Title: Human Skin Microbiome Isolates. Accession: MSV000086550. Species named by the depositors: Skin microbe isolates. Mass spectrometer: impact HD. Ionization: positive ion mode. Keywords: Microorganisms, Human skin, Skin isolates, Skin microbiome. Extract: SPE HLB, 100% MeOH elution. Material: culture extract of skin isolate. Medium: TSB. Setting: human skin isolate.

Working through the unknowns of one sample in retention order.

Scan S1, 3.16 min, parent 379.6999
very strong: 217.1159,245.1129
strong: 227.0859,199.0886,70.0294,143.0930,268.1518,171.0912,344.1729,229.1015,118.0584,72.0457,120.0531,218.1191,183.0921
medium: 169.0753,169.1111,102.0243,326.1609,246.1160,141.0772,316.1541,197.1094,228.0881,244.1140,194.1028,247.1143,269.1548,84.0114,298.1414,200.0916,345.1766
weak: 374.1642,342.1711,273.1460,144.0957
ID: By mass alone: 171.0912 C11H11N2+, 143.0930 C5H11N4O+, 141.0772 C5H9N4O+.

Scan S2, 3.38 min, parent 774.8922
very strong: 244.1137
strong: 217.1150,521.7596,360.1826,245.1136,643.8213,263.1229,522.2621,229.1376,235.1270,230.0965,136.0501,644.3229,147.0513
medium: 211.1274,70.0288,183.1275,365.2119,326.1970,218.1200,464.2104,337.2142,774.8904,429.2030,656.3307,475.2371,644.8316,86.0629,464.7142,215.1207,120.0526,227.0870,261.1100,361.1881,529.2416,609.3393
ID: By mass alone: 136.0501 C6H6N3O+, 70.0288 C3H4NO+.

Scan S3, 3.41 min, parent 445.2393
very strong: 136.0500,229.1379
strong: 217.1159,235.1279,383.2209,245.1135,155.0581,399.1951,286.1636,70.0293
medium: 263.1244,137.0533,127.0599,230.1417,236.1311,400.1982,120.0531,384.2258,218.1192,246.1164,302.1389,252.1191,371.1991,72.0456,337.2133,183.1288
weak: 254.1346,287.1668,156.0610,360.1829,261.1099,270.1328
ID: Probably not a sample metabolite as such: magnesium adduct ion, MgC17H38N2O8Na+.

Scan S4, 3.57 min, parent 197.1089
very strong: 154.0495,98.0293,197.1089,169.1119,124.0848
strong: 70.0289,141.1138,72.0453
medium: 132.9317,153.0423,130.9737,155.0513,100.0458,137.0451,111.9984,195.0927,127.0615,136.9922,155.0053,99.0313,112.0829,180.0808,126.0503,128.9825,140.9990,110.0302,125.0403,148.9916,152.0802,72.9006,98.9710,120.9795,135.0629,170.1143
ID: Unknown.

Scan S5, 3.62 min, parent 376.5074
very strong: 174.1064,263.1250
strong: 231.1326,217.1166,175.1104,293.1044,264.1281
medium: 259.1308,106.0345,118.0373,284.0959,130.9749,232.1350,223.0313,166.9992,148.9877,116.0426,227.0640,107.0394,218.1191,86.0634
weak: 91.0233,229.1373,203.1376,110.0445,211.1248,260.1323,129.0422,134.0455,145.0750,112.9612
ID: Reads as inorganic or metal-containing ion. This scan alone may not settle the call.

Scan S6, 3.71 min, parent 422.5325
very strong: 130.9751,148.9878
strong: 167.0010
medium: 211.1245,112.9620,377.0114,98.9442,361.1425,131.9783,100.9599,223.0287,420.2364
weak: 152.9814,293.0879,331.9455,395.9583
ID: Reads as inorganic or metal-containing ion.

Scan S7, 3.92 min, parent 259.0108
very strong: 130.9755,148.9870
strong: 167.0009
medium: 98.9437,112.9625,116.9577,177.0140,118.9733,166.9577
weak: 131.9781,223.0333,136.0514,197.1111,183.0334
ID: Reads as inorganic or metal-containing ion. This scan alone may not settle the call.

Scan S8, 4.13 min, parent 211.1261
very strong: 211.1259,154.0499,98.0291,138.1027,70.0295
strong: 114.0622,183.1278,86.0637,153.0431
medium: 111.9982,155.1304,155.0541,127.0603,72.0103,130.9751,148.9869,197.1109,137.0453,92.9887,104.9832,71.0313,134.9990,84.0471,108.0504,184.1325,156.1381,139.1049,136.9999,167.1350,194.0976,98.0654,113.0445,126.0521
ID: No confident match or formula.
